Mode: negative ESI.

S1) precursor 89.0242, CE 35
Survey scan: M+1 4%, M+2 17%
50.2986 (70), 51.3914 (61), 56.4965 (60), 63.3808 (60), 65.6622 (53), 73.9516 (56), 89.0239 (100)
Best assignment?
Tentative composition C3H5O3-. A better scan would help confirm this. Some main peaks are unassigned, so the spectrum may be mixed. Retention time: 12.2 min.

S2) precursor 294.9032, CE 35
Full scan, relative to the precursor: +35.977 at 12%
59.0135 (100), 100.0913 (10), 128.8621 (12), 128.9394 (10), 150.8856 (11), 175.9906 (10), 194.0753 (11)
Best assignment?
Likely salt cluster ion: C4H6O8ClK2-. A better scan would help confirm this. (p = 0.93). Retention time: 12.2 min.

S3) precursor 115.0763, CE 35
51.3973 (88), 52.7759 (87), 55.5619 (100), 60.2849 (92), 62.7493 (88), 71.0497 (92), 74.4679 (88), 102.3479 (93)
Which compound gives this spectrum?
Tentative composition C6H11O2-. A better scan would help confirm this. Some main peaks are unassigned, so the spectrum may be mixed. The spectrum may be mixed. Retention time: 12.3 min.

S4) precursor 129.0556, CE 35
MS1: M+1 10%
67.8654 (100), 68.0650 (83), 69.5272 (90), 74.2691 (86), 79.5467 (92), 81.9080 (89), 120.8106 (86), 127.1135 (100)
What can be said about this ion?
Ion formula C6H9O3-; adduct and structure open. A better scan would help confirm this. Some main peaks are unassigned, so the spectrum may be mixed. Retention time: 12.3 min.

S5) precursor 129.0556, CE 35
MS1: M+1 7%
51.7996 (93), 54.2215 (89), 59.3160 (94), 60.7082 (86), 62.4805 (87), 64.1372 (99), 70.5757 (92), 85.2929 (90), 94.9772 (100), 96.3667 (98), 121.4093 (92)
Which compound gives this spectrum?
Tentative composition C6H9O3-. A better scan would help confirm this. Some main peaks are unassigned, so the spectrum may be mixed. Retention time: 12.2 min.

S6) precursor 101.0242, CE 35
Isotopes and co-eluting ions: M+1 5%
54.0006 (23), 54.4621 (25), 58.4821 (26), 59.0134 (100, C2H3O2- (C2H2O lost)), 94.4541 (25)
What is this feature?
Ion formula C4H5O3-; adduct and structure open. A better scan would help confirm this. (p = 0.94). Retention time: 12.3 min.

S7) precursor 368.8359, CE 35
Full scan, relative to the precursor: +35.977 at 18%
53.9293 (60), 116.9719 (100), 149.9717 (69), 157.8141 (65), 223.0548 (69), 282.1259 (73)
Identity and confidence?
Reads as inorganic or metal-containing ion. (p = 0.65). Retention time: 12.2 min.

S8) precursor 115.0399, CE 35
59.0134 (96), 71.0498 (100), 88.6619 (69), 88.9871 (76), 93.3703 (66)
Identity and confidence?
Ion C5H7O3-, likely [M-H]- of C5H8O3; structure open. Some main peaks are unassigned, so the spectrum may be mixed. The spectrum may be mixed. Retention time: 12.2 min.

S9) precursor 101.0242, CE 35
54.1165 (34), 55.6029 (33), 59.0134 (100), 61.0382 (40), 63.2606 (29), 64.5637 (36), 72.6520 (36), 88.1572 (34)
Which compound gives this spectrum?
Ion formula C4H5O3-; adduct and structure open. A better scan would help confirm this. Some main peaks are unassigned, so the spectrum may be mixed. Retention time: 12.2 min.

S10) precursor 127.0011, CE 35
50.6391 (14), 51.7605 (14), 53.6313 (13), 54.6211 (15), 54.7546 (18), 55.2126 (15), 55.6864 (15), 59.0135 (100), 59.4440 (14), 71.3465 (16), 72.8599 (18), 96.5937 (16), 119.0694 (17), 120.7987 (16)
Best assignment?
Ion formula C3H4NaO4-; adduct and structure open. This ion alone may not settle the call. Some main peaks are unassigned, so the spectrum may be mixed. Retention time: 12.2 min.

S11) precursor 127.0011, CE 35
59.0135 (100, C2H3O2- (CHNaO2 lost)), 89.5056 (18), 99.3273 (18), 105.4513 (20), 123.4482 (19)
Best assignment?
Ion C3H4NaO4-, likely [M+Na-2H]- of C3H6O4; structure open. This ion alone may not settle the call. (p = 0.85). Retention time: 12.3 min.

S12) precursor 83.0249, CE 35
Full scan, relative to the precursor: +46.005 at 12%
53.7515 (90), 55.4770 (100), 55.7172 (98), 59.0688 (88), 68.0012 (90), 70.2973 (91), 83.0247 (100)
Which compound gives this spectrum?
Tentative composition C3H3N2O-. A better scan would help confirm this. Some main peaks are unassigned, so the spectrum may be mixed. Retention time: 12.3 min.

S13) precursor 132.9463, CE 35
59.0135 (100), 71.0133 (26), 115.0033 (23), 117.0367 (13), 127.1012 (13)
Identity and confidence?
No confident match or formula. Retention time: 12.3 min.

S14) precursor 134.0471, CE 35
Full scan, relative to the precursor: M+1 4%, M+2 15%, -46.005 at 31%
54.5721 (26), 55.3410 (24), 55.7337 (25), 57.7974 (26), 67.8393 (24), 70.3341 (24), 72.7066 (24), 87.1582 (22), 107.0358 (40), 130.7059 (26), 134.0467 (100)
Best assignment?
Ion formula C5H4N5-; adduct and structure open. A better scan would help confirm this. Some main peaks are unassigned, so the spectrum may be mixed. Retention time: 12.1 min.

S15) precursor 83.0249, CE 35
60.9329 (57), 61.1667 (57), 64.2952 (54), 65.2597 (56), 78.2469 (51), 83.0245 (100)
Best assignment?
Tentative composition C3H3N2O-. A better scan would help confirm this. Some main peaks are unassigned, so the spectrum may be mixed. Retention time: 12.2 min.

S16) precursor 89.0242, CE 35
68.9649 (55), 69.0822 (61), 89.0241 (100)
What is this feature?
Tentative composition C3H5O3-. Possibly formed in the source. Retention time: 12.3 min.

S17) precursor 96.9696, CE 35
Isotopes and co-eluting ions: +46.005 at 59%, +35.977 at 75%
51.1322 (7), 56.6747 (7), 60.9928 (100, CHO3- (HCl lost)), 75.6844 (7), 76.3977 (6), 78.9587 (97, CClO2- (H2O lost)), 89.1017 (7)
Which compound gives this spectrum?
Ion CH2ClO3-, likely [M-H]- of CH3ClO3; structure open. A better scan would help confirm this. (p = 0.78). Retention time: 12.3 min.
Structure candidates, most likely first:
  chloromethanetriol, OC(O)(O)Cl as [M-H]- 0.19
  Carbonic acid, O=C(O)O as [M+Cl]- 0.04
  none of these 0.77

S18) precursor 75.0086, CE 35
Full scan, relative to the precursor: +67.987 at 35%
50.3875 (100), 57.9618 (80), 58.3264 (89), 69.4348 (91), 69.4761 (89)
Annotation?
Tentative composition C2H3O3-. Possibly formed in the source. Some main peaks are unassigned, so the spectrum may be mixed. Retention time: 12.3 min.

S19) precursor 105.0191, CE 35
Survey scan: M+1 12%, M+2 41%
50.0184 (1), 59.0135 (100, C2H3O2- (CH2O2 lost)), 65.0844 (1), 70.9597 (1)
What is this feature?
Tentative composition C3H5O4-. (p = 0.89). Retention time: 12.2 min.

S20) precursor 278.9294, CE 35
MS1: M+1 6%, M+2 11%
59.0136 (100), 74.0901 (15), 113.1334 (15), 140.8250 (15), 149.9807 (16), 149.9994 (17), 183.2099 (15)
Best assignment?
Likely salt cluster ion: C4H6O8ClNaK-. A better scan would help confirm this. (p = 0.93). Retention time: 12.3 min.

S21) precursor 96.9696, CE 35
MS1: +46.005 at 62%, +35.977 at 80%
53.0695 (7), 54.8934 (8), 58.0477 (7), 60.9928 (83, CHO3- (HCl lost)), 74.9950 (8), 78.9587 (100, CClO2- (H2O lost)), 81.8791 (8), 94.1176 (7)
What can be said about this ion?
Ion CH2ClO3-, likely [M-H]- of CH3ClO3; structure open. A better scan would help confirm this. (p = 0.78). Retention time: 12.2 min.
Structure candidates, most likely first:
  chloromethanetriol, OC(O)(O)Cl as [M-H]- 0.23
  Carbonic acid, O=C(O)O as [M+Cl]- 0.06
  none of these 0.71

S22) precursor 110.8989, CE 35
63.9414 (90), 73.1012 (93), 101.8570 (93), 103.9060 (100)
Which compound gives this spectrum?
Reads as inorganic or metal-containing ion. (p = 0.65) The spectrum may be mixed. Retention time: 12.3 min.

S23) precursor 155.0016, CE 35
59.0135 (100, C2H3O2- (CH4O3S lost)), 76.9697 (3), 94.9801 (1)
What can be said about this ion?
Tentative composition C3H7O5S-. The call may need more than this one scan. (p = 0.84). Retention time: 12.3 min.
Structure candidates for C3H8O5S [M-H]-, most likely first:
  LLQ, O=S(=O)(O)CC(O)CO 0.45
  2,2-dihydroxypropane-1-sulfonic acid, CC(O)(O)CS(=O)(=O)O 0.03
  none of these 0.52

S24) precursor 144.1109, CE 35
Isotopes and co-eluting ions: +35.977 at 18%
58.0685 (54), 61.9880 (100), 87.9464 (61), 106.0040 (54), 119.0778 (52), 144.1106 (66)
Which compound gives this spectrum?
Tentative composition C8H15O2-. What was isolated is the M+1 isotope of that ion. Retention time: 12.2 min.

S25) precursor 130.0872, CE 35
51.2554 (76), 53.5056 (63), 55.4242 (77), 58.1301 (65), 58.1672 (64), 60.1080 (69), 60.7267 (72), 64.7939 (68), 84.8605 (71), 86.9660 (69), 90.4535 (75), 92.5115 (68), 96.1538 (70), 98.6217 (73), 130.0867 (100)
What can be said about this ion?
Tentative composition C6H12NO2-. A better scan would help confirm this. Some main peaks are unassigned, so the spectrum may be mixed. Retention time: 12.3 min.

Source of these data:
Species: Vibrio cholerae
Acquired on: Thermo Fusion Orbitrap
Study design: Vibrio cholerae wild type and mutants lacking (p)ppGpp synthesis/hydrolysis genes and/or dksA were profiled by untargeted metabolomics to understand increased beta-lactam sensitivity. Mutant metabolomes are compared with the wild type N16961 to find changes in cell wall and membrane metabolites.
Strain: N16961 background
Material: bacterial cells
Method: hilic neg
Sample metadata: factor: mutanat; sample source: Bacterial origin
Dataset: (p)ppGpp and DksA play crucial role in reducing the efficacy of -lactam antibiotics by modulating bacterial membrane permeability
